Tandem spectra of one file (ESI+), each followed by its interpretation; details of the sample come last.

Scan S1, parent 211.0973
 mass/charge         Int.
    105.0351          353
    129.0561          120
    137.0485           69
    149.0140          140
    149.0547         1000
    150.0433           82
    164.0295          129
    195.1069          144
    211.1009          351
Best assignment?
Tentative composition C11H15O4+. Some main peaks are unassigned, so the spectrum may be mixed. tR 1.4 min.

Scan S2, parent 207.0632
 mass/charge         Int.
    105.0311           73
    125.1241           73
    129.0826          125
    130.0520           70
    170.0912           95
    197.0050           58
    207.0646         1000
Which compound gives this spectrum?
Tentative composition C9H12NaO4+. This scan alone may not settle the call. tR 1.2 min.

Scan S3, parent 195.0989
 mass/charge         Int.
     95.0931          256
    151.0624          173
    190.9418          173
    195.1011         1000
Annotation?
Tentative composition C11H15O3+. This scan alone may not settle the call. tR 1.5 min.

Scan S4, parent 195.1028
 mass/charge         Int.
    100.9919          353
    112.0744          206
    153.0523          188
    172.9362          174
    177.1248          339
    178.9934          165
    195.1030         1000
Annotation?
Tentative composition C11H15O3+. This scan alone may not settle the call. tR 1.4 min.

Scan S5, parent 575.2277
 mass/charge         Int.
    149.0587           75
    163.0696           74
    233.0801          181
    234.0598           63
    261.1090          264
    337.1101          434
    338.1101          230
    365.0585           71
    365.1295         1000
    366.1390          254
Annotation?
C31H36NaO9+; most likely C31H36O9 as [M+Na]+. No structure assigned. Some main peaks are unassigned, so the spectrum may be mixed. tR 1.1 min.

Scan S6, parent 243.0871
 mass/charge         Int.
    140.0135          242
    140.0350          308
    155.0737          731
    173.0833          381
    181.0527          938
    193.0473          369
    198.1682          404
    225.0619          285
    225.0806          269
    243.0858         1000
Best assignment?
Tentative composition C11H15O6+. This scan alone may not settle the call. Some main peaks are unassigned, so the spectrum may be mixed. tR 1.8 min.

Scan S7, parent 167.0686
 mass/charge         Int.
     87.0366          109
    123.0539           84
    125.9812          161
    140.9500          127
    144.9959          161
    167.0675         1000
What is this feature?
Tentative composition C5H7N6O+. This scan alone may not settle the call. tR 0.9 min.

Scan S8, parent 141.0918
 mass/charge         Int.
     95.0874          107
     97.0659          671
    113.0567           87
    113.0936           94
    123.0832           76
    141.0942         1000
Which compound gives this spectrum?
Neutral losses: CH2O2 to 95.0874. Formula candidates: C8H13O2+ 0.69. Under C8H13O2+: main product ions: 97.0659 C6H9O+, 95.0874 C7H11+. tR 1.6 min.

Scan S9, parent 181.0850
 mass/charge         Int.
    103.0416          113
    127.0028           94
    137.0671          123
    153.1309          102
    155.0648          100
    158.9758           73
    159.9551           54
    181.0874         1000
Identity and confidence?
Tentative composition C10H13O3+. This scan alone may not settle the call. tR 1.0 min.

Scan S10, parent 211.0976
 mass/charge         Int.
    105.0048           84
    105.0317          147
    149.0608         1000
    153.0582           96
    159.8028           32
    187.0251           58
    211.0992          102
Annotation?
[M+H]+ of C11H14O4; best candidate, uncertain: 2-(2-Hydroxyethoxy)ethyl benzoate, O=C(OCCOCCO)c1ccccc1. Estimated probability 0.60. tR 1.4 min.
Structure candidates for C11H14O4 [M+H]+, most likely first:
- 2-(2-Hydroxyethoxy)ethyl benzoate, O=C(OCCOCCO)c1ccccc1 0.60
- none of these 0.40
Peaks:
- 149.0608 C9H9O2+

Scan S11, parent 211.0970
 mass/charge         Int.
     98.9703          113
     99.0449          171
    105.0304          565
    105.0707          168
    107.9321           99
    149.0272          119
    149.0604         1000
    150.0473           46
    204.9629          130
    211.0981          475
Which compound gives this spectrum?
Likely 2-(2-Hydroxyethoxy)ethyl benzoate, O=C(OCCOCCO)c1ccccc1 (C11H14O4, [M+H]+). This scan alone may not settle the call. Estimated probability 0.70. tR 1.5 min.
Structure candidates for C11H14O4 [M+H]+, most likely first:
- 2-(2-Hydroxyethoxy)ethyl benzoate, O=C(OCCOCCO)c1ccccc1 0.70
- none of these 0.30
Peaks:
- 99.0449 C5H7O2+
- 105.0707 C8H9+
- 149.0604 C9H9O2+ (*CCOC(=O)c1ccccc1)
- 211.0981 C11H15O4+ (precursor)

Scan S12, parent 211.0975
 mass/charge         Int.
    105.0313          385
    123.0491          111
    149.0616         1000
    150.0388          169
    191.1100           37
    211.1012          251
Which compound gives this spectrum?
[M+H]+ of C11H14O4; best candidate, uncertain: 2-(2-Hydroxyethoxy)ethyl benzoate, O=C(OCCOCCO)c1ccccc1. Class: Benzene and substituted derivatives. This scan alone may not settle the call. Estimated probability 0.70. tR 1.8 min.
Structure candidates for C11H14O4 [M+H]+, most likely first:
- 2-(2-Hydroxyethoxy)ethyl benzoate, O=C(OCCOCCO)c1ccccc1 0.70
- none of these 0.30
Peaks:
- 149.0616 C9H9O2+

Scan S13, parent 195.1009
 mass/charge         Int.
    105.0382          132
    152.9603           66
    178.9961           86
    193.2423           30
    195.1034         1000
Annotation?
Tentative composition C11H15O3+. This scan alone may not settle the call. tR 1.2 min.

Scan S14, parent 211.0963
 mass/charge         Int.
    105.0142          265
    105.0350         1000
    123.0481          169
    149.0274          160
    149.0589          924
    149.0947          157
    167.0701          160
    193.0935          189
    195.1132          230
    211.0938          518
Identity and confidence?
Formula candidates: C11H15O4+ 0.64. The first would be C11H14O4 as [M+H]+. Under C11H15O4+: peaks explained: 167.0701 C9H11O3+, 149.0947 C10H13O+, 149.0589 C9H9O2+, 105.0350 C7H5O+. tR 1.8 min.

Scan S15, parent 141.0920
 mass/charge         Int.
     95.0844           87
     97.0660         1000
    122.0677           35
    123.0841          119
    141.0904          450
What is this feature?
Tentative composition C8H13O2+. Estimated probability 0.90. tR 1.6 min.
Peaks:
- 95.0844 C7H11+
- 97.0660 C6H9O+
- 141.0904 C8H13O2+ (precursor)

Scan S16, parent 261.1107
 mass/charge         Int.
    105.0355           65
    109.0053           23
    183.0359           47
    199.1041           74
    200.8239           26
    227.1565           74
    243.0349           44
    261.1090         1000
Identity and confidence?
Composition C13H18NaO4+; not identified further. This ion alone may not settle the call. tR 1.5 min.

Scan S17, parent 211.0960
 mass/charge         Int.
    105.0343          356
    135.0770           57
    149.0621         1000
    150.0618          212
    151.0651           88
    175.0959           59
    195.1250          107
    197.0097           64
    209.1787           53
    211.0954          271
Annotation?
Composition C11H15O4+; not identified further. This scan alone may not settle the call. Some main peaks are unassigned, so the spectrum may be mixed. tR 1.1 min.

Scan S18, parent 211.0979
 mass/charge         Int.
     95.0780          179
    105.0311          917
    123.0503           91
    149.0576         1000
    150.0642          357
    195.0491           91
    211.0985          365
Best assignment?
Tentative composition C11H15O4+. This scan alone may not settle the call. Some main peaks are unassigned, so the spectrum may be mixed. tR 1.6 min.

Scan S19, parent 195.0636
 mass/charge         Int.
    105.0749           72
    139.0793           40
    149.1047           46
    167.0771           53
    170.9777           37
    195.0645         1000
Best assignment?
Tentative composition C10H11O4+. This scan alone may not settle the call. tR 1.7 min.

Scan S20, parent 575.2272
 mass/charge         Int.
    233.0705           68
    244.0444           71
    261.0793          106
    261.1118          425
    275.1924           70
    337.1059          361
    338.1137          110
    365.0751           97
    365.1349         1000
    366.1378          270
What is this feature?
C31H36NaO9+; most likely C31H36O9 as [M+Na]+. No structure assigned. Estimated probability 0.74. tR 1.8 min.

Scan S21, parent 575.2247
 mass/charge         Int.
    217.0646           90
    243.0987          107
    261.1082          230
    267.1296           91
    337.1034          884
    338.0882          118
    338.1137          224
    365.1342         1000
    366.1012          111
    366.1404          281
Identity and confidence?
C31H36NaO9+; most likely C31H36O9 as [M+Na]+. No structure assigned. Estimated probability 0.74. tR 1.8 min.
Peaks:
- 243.0987 C13H16NaO3+
- 261.1082 C13H18NaO4+
- 337.1034 C18H18NaO5+
- 365.1342 C20H22NaO5+

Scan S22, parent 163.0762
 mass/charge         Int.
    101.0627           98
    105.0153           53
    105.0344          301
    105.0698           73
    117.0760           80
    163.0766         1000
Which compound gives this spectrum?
Tentative composition C10H11O2+. Estimated probability 0.55. tR 0.9 min.
Structure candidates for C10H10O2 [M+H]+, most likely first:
- Benzoylacetone, CC(=O)CC(=O)c1ccccc1 0.25
- oxetan-2-yl(phenyl)methanone, O=C(c1ccccc1)C1CCO1 0.05
- Allyl benzoate, C=CCOC(=O)c1ccccc1 0.04
- none of these 0.66
Peaks:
- 105.0344 C7H5O+
- 105.0698 C8H9+
- 163.0766 C10H11O2+ (precursor)

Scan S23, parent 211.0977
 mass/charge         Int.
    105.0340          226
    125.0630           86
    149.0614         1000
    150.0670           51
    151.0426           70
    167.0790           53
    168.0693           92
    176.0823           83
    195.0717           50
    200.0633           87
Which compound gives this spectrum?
Likely 2-(2-Hydroxyethoxy)ethyl benzoate, O=C(OCCOCCO)c1ccccc1 (C11H14O4, [M+H]+). This scan alone may not settle the call. Estimated probability 0.71. tR 1.3 min.
Structure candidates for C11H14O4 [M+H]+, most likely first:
- 2-(2-Hydroxyethoxy)ethyl benzoate, O=C(OCCOCCO)c1ccccc1 0.71
- none of these 0.29
Peaks:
- 105.0340 C7H5O+ benzoyl
- 149.0614 C9H9O2+ (*CCOC(=O)c1ccccc1)

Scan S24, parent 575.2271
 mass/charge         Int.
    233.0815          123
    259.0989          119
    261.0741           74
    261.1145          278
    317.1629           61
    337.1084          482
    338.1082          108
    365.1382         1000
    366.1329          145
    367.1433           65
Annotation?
C31H36NaO9+; most likely C31H36O9 as [M+Na]+. No structure assigned. Estimated probability 0.77. tR 1.2 min.
Peaks:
- 233.0815 C13H13O4+
- 259.0989 C15H15O4+
- 261.1145 C15H17O4+
- 317.1629 C15H25O7+

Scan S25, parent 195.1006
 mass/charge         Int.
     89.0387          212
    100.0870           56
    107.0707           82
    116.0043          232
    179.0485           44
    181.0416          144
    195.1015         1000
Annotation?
Tentative composition C11H15O3+. This scan alone may not settle the call. tR 1.2 min.

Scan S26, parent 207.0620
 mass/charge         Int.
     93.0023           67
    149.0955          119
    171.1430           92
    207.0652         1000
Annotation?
Tentative composition C9H12NaO4+. This scan alone may not settle the call. tR 1.1 min.

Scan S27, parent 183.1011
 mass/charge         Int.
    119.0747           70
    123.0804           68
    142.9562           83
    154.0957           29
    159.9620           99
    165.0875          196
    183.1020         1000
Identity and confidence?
Composition C10H15O3+; not identified further. This scan alone may not settle the call. tR 1.8 min.

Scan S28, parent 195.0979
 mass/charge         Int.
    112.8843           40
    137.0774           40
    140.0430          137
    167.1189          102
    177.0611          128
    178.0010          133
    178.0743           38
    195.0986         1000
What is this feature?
[M+Na]+ of C9H16O3; best candidate, uncertain: Butyl levulinate, CCCCOC(=O)CCC(C)=O. tR 1.5 min.

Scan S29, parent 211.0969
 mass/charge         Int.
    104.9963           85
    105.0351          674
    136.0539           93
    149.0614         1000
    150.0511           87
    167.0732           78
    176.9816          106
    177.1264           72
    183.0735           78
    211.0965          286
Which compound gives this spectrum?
[M+H]+ of C11H14O4; best candidate, uncertain: 2-(2-Hydroxyethoxy)ethyl benzoate, O=C(OCCOCCO)c1ccccc1. Estimated probability 0.60. tR 1.6 min.
Structure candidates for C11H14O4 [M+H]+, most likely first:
- 2-(2-Hydroxyethoxy)ethyl benzoate, O=C(OCCOCCO)c1ccccc1 0.60
- none of these 0.40
Peaks:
- 105.0351 C7H5O+
- 149.0614 C9H9O2+
- 211.0965 C11H15O4+ (precursor)

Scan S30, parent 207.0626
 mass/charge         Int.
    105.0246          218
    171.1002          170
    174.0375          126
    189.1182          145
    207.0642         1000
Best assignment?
Tentative composition C9H12NaO4+. This scan alone may not settle the call. tR 1.1 min.

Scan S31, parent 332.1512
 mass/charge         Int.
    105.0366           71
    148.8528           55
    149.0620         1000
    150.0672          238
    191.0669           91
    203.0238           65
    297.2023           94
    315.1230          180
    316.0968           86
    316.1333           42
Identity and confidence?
Tentative composition C18H22NO5+. This scan alone may not settle the call. Some main peaks are unassigned, so the spectrum may be mixed. tR 1.4 min.

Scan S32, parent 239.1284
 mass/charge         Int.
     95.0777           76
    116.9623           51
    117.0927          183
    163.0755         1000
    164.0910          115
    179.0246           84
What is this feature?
C13H19O4+; most likely C13H18O4 as [M+H]+. No structure assigned. This scan alone may not settle the call. Estimated probability 0.86. tR 1.0 min.
Structure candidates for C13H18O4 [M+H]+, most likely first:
- 1-(2-hydroxypropoxy)propan-2-yl benzoate, CC(O)COCC(C)OC(=O)c1ccccc1 0.29
- 3-(3-hydroxypropoxy)propyl benzoate, O=C(OCCCOCCCO)c1ccccc1 0.10
- 2-(2-hydroxypropoxy)propyl benzoate, CC(O)COC(C)COC(=O)c1ccccc1 0.05
- 1-(1-hydroxypropan-2-yloxy)propan-2-yl benzoate, CC(CO)OCC(C)OC(=O)c1ccccc1 0.05
- 2-(1-hydroxypropan-2-yloxy)propyl benzoate, CC(CO)OC(C)COC(=O)c1ccccc1 0.03
- none of these 0.48
Peaks:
- 117.0927 C6H13O2+
- 163.0755 C10H11O2+

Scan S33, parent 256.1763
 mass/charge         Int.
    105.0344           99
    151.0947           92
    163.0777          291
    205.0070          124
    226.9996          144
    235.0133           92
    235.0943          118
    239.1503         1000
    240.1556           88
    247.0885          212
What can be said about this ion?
Likely pentaethylene glycol, OCCOCCOCCOCCOCCO (C10H22O6, [M+NH4]+). This scan alone may not settle the call. Estimated probability 0.78. tR 1.7 min.
Structure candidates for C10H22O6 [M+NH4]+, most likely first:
- pentaethylene glycol, OCCOCCOCCOCCOCCO 0.78
- none of these 0.22
Peaks:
- 105.0344 C7H5O+
- 239.1503 C10H23O6+

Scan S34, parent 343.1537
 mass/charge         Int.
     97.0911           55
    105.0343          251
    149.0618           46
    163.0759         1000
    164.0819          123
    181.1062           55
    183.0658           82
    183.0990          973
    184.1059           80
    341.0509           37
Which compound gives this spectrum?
Tentatively Di(propylene glycol) dibenzoate, CC(COCC(C)OC(=O)c1ccccc1)OC(=O)c1ccccc1 or a related isomer (C20H22O5, [M+H]+). Estimated probability 0.61. tR 1.4 min.
Structure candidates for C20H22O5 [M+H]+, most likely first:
- Di(propylene glycol) dibenzoate, CC(COCC(C)OC(=O)c1ccccc1)OC(=O)c1ccccc1 0.31
- 2-(2-benzoyloxypropoxy)propyl benzoate, CC(COC(=O)c1ccccc1)OCC(C)OC(=O)c1ccccc1 0.20
- 3-(3-benzoyloxypropoxy)propyl benzoate, O=C(OCCCOCCCOC(=O)c1ccccc1)c1ccccc1 0.10
- 3-(2-benzoyloxypropoxy)propyl benzoate, CC(COCCCOC(=O)c1ccccc1)OC(=O)c1ccccc1 0.04
- none of these 0.35
Peaks:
- 105.0343 C7H5O+
- 163.0759 C10H11O2+
- 183.0658 C9H11O4+

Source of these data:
Sample origin: Homo sapiens
MS platform: maXis
Sample: extract: 80% methanol; clinical group: deceased; method: reverse phase C18, positive ESI, maXis II; material: skin swab; treatment: decomposition of donor body outdoors
Project: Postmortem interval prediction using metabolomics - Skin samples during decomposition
